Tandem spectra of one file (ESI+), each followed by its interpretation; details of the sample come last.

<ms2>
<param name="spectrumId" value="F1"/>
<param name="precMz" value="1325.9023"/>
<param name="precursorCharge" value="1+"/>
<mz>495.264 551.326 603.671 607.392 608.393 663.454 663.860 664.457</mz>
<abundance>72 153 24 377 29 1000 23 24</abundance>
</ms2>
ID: Composition C84H127O8P2+; not identified further. Another ion of the same compound would help confirm this. Some main peaks are unassigned, so the spectrum may be mixed. Retention 11.1 min.

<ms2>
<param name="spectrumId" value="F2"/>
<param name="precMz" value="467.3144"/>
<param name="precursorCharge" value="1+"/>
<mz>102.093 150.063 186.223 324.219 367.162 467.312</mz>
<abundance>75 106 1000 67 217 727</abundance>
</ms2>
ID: Composition C28H44NaO4+; not identified further. Another ion of the same compound would help confirm this. Some main peaks are unassigned, so the spectrum may be mixed. Retention 10.9 min.

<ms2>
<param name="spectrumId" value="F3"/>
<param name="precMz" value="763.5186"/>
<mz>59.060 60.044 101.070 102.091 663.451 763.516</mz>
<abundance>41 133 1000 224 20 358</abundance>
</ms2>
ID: Low-mass fragments fit 101.070 C4H9N2O+, 60.044 C2H6NO+. Retention 11.1 min.

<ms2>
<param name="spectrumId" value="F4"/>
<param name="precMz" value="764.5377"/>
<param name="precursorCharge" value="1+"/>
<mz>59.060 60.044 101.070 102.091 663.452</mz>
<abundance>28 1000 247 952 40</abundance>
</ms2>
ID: Low-mass fragments fit 101.070 C4H9N2O+, 60.044 C2H6NO+. Retention 11.1 min.

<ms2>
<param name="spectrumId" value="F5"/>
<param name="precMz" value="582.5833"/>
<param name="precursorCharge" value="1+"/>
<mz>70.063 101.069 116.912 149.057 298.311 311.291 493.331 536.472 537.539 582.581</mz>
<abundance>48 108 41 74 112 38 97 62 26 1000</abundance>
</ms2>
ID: Composition C37H76NO3+; not identified further. A better scan would help confirm this. Retention 10.9 min.

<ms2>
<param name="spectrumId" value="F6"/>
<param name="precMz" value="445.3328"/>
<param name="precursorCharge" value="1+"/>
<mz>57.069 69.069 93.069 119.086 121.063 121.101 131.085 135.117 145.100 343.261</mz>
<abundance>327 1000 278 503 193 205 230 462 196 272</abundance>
<ion>"C4H9+" "C5H9+" "C7H9+" "C9H11+" "" "C9H13+" "C10H11+" "C10H15+" "C11H13+" "C23H35O2+ (C5H10O2 lost)"</ion>
</ms2>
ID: Tentative composition C28H45O4+. Retention 10.9 min.
Structure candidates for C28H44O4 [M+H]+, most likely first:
CC(=O)OC1CCC2(C)C(CCC3C4CC5OC6(CCC(C)CO6)C(C)C5C4CCC32)C1 (12%)
CC1CCC2(OC1)OC1(C)CC3C4CCC5CC(O)CCC5(C)C4CC(=O)C3(C)C1C2C (11%)
COC12CC3C4CC=C5CC(O)CCC5(C)C4CCC3(C)C1C(C)C1(CCC(C)CO1)O2 (10%)
CC1CCC2(OC1)OC1(CCC3C4CCC5CC(O)CCC5(C)C4CC(=O)C31C)CC2C (5%)
C=C1C2C(CCC3CC(O)CCC32C)C2CC3OC4(CCC(C)CO4)C(C)C3C2(C)C1O (4%)
not listed (58%)

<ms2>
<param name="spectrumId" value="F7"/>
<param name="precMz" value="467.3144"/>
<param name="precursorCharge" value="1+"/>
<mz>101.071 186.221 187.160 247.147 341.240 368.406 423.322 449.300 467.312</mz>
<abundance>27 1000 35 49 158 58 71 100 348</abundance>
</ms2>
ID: Composition C28H44NaO4+; not identified further. Another ion of the same compound would help confirm this. Some main peaks are unassigned, so the spectrum may be mixed. Retention 11.0 min.

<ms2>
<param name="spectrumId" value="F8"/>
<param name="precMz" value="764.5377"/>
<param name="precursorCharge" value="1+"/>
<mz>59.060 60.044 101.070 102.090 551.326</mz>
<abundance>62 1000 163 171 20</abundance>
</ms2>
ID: Low-mass fragments fit 101.070 C4H9N2O+, 60.044 C2H6NO+, 59.060 C2H7N2+. Retention 11.2 min.

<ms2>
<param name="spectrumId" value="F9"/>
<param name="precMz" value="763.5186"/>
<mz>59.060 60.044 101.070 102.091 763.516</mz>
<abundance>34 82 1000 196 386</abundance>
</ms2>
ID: Low-mass fragments fit 101.070 C4H9N2O+, 60.044 C2H6NO+. Retention 11.2 min.

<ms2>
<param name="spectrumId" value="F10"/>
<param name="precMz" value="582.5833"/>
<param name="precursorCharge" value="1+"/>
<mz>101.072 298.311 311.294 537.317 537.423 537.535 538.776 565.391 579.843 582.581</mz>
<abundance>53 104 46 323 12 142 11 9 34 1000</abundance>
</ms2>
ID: Composition C37H76NO3+; not identified further. A better scan would help confirm this. Retention 10.9 min.

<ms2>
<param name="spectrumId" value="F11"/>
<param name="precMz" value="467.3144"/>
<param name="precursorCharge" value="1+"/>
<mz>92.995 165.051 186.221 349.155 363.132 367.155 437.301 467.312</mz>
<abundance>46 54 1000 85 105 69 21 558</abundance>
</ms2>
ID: Composition C28H44NaO4+; not identified further. Another ion of the same compound would help confirm this. Some main peaks are unassigned, so the spectrum may be mixed. Retention 11.0 min.

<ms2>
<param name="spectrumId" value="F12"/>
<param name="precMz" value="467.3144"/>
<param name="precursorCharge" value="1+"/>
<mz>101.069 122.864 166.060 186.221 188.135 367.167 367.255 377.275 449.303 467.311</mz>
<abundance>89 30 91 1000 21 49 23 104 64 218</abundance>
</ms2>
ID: Composition C28H44NaO4+; not identified further. Another ion of the same compound would help confirm this. Some main peaks are unassigned, so the spectrum may be mixed. Retention 11.0 min.

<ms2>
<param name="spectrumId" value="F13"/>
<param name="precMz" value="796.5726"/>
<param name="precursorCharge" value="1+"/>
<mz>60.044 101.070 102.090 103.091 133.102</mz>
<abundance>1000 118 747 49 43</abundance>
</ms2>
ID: Low-mass fragments fit 101.070 C4H9N2O+, 60.044 C2H6NO+. Retention 11.0 min.

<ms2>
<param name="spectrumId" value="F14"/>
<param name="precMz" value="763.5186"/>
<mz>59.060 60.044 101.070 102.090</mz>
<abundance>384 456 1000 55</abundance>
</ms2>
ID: Low-mass fragments fit 101.070 C4H9N2O+, 60.044 C2H6NO+, 59.060 C2H7N2+. Retention 11.1 min.

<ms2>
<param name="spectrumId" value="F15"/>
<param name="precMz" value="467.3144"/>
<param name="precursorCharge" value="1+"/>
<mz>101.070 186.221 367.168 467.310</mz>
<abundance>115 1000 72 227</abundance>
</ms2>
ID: Composition C28H44NaO4+; not identified further. Another ion of the same compound would help confirm this. Some main peaks are unassigned, so the spectrum may be mixed. Retention 11.0 min.

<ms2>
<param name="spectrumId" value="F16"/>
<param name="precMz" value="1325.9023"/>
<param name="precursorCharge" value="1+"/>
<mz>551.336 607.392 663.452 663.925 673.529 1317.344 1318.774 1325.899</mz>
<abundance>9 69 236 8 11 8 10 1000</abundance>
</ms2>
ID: Composition C84H127O8P2+; not identified further. Another ion of the same compound would help confirm this. Retention 11.1 min.

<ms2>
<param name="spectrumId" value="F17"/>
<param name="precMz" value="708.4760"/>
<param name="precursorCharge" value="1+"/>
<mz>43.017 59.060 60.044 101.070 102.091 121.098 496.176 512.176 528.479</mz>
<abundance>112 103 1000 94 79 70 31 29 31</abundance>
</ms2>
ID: Low-mass fragments fit 101.070 C4H9N2O+, 60.044 C2H6NO+, 59.060 C2H7N2+, 43.017 C2H3O+. Retention 10.9 min.

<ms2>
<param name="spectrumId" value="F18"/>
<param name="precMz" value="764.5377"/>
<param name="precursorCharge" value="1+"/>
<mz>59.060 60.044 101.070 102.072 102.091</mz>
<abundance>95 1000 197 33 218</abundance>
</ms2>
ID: Low-mass fragments fit 101.070 C4H9N2O+, 60.044 C2H6NO+, 59.060 C2H7N2+. Retention 11.1 min.

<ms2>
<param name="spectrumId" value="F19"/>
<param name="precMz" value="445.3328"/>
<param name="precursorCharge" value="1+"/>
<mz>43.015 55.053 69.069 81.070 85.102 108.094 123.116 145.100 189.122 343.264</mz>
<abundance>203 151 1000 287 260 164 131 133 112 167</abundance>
<ion>"" "C4H7+" "C5H9+" "C6H9+" "C6H13+" "" "C9H15+" "C11H13+" "" "C23H35O2+ (C5H10O2 lost)"</ion>
</ms2>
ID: Tentative composition C28H45O4+. Retention 10.9 min.
Structure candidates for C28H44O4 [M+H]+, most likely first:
CC1CCC2(OC1)OC1CC3C4CCC5(C)CC(O)CCC5(C)C4CC(=O)C3(C)C1C2C (11%)
CC1CCC2(OC1)OC1(C)CC3C4CCC5CC(O)CCC5(C)C4CC(=O)C3(C)C1C2C (7%)
not listed (82%)

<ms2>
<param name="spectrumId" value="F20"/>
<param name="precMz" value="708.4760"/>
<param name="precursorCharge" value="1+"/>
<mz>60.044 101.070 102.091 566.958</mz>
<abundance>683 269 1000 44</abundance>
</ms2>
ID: Low-mass fragments fit 101.070 C4H9N2O+, 60.044 C2H6NO+. Retention 10.9 min.

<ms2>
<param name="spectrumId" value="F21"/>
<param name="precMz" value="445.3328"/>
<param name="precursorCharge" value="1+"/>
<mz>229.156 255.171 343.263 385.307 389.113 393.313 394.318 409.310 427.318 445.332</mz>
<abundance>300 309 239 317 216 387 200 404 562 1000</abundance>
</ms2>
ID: Composition C28H45O4+; not identified further. A better scan would help confirm this. Retention 10.9 min.

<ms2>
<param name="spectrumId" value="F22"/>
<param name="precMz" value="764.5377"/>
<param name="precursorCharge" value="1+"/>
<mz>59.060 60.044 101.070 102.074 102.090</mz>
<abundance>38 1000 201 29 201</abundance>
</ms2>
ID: Low-mass fragments fit 101.070 C4H9N2O+, 60.044 C2H6NO+. Retention 11.2 min.

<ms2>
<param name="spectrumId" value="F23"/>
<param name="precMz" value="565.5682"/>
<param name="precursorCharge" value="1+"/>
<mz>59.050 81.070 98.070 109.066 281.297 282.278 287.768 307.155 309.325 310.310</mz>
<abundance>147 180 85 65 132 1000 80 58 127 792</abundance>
<ion>"C3H7O+" "C6H9+" "" "" "" "C18H36NO+" "" "" "C20H41N2+" "C20H40NO+"</ion>
</ms2>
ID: Tentative composition C36H73N2O2+. Retention 11.1 min.
Structure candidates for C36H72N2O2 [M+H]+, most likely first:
N-[2-(hexadecanoylamino)ethyl]octadecanamide, CCCCCCCCCCCCCCCCCC(=O)NCCNC(=O)CCCCCCCCCCCCCCC (19%)
N-[4-(hexadecanoylamino)butyl]hexadecanamide, CCCCCCCCCCCCCCCC(=O)NCCCCNC(=O)CCCCCCCCCCCCCCC (4%)
not listed (77%)

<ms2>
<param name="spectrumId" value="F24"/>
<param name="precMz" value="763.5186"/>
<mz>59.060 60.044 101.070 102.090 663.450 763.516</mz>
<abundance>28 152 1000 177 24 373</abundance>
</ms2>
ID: Low-mass fragments fit 101.070 C4H9N2O+, 60.044 C2H6NO+. Retention 11.2 min.

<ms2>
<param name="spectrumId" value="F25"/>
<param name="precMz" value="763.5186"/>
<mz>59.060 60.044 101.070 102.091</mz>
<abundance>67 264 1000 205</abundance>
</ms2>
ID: Low-mass fragments fit 101.070 C4H9N2O+, 60.044 C2H6NO+, 59.060 C2H7N2+. Retention 11.1 min.

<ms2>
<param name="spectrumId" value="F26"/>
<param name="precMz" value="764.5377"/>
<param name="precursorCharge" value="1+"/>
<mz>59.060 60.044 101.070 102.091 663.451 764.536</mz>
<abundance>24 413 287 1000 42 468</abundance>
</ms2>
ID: Low-mass fragments fit 101.070 C4H9N2O+, 60.044 C2H6NO+. Retention 11.2 min.

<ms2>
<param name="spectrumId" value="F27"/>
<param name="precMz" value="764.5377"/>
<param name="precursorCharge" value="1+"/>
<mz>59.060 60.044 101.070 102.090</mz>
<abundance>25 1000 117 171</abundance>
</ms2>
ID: Low-mass fragments fit 101.070 C4H9N2O+, 60.044 C2H6NO+. Retention 11.1 min.

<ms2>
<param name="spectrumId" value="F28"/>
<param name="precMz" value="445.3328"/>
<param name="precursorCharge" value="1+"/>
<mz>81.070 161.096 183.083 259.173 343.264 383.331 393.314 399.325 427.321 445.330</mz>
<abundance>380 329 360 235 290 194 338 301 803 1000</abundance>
<ion>"C6H9+" "C11H13O+" "" "" "C23H35O2+ (C5H10O2 lost)" "C27H43O+ (CH2O3 lost)" "" "C27H43O2+ (CH2O2 lost)" "C28H43O3+ (H2O lost)" "C28H45O4+ (precursor)"</ion>
</ms2>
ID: Tentative composition C28H45O4+. Retention 11.0 min.

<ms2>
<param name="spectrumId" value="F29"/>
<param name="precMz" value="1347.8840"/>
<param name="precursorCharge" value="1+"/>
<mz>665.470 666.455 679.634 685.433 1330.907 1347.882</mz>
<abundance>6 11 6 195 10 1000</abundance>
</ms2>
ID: Composition C84H126NaO8P2+; not identified further. Another ion of the same compound would help confirm this. Retention 11.1 min.

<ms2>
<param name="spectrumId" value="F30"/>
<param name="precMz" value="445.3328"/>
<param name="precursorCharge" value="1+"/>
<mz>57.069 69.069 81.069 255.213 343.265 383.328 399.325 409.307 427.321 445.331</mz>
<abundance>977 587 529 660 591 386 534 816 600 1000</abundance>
<ion>"C4H9+" "C5H9+" "C6H9+" "" "" "C27H43O+ (CH2O3 lost)" "C27H43O2+ (CH2O2 lost)" "C28H41O2+ (2 H2O lost)" "C28H43O3+ (H2O lost)" "C28H45O4+ (precursor)"</ion>
</ms2>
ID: Likely formula C28H44O4 ([M+H]+, ion C28H45O4+). Retention 10.9 min.
Structure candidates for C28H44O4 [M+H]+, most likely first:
CC(C)CCCC(C)C1CCC2C3CC=C4CC(O)CC5(OC(=O)O5)C4(C)C3CCC12C (5%)
CC(C)C(C)C=CC(C)C1CCC2C1(C)CCC1C23OOC2(C=C3O)CC(O)CCC12C (5%)
ergosta-7,22-dien-3beta,5alpha-diol-6,5-olide, CC(C)C(C)C=CC(C)C1CCC2C3=CC(=O)OC4(O)CC(O)CCC4(C)C3CCC21C (4%)
CC(C)C(C)C=CC(C)C1CCC2C1(C)CCC1C23OOC2(CC(O)CCC12C)C1OC13 (3%)
not listed (83%)

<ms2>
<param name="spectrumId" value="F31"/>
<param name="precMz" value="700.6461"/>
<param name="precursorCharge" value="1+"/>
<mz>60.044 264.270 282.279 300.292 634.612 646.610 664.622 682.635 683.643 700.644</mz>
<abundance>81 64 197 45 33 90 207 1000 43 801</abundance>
<ion>"C2H6NO+" "" "C18H36NO+" "" "" "C42H80NO3+ (3 H2O lost)" "C42H82NO4+ (2 H2O lost)" "C42H84NO5+ (H2O lost)" "" "C42H86NO6+ (precursor)"</ion>
</ms2>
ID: A weak lead: Cer 42:0;O5, C42H85NO6, [M+H]+. Retention 11.1 min.

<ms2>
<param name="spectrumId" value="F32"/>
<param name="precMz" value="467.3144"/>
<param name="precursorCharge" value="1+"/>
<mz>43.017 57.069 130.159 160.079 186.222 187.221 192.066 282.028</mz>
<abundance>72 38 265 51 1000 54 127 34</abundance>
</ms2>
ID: Composition C28H44NaO4+; not identified further. Another ion of the same compound would help confirm this. Some main peaks are unassigned, so the spectrum may be mixed. Retention 11.0 min.

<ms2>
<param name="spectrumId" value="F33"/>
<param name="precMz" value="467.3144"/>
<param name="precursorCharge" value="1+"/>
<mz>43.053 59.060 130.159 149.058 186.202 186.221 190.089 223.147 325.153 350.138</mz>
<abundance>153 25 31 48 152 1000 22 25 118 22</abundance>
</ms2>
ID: Composition C28H44NaO4+; not identified further. Another ion of the same compound would help confirm this. Some main peaks are unassigned, so the spectrum may be mixed. Retention 10.9 min.

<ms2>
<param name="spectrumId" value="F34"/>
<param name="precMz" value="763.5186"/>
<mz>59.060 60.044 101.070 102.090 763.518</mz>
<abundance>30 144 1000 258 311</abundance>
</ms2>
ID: Low-mass fragments fit 101.070 C4H9N2O+, 60.044 C2H6NO+. Retention 11.1 min.

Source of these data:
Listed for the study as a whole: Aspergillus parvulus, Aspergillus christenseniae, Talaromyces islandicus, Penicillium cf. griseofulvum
Acquired on: 6545 Q-TOF LC/MS
Project: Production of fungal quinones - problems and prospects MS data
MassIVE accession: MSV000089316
